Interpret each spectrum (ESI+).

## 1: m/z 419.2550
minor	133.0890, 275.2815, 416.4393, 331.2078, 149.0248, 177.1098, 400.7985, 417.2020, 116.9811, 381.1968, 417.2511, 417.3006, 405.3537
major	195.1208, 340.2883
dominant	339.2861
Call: Neutral losses: HPO3 to 339.2861. Tentatively the lipid LPA 18:1 (C21H41O7P, [M+H-H2O]+). Retention time: 7.7 min.

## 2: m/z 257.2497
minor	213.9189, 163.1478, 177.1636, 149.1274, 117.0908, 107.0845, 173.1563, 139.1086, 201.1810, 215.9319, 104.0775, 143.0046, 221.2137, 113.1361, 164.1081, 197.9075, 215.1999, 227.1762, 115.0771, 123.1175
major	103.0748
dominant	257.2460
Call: Neutral losses: C3H6 to 215.1999. Assigned ions: 177.1636 C13H21+, 117.0908 C6H13O2+, 103.0748 C5H11O2+. Ion formula probably C16H33O2+. Retention time: 1.2 min.

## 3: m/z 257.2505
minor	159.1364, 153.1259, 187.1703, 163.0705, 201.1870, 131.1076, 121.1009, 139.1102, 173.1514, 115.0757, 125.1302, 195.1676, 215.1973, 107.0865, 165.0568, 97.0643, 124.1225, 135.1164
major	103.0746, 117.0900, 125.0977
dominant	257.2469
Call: Neutral losses: C4H8 to 201.1870. Main product ions: 159.1364 C9H19O2+, 117.0900 C6H13O2+, 103.0746 C5H11O2+. Ion formula probably C16H33O2+. Retention time: 1.4 min.
Chance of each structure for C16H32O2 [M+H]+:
0.12 Methyl pentadecanoate, CCCCCCCCCCCCCCC(=O)OC
0.88 none of these

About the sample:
Organism or sample type: Homo sapiens
MS platform: maXis
Preparation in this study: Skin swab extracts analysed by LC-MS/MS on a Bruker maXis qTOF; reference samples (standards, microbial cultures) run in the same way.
Material: skin swab
Data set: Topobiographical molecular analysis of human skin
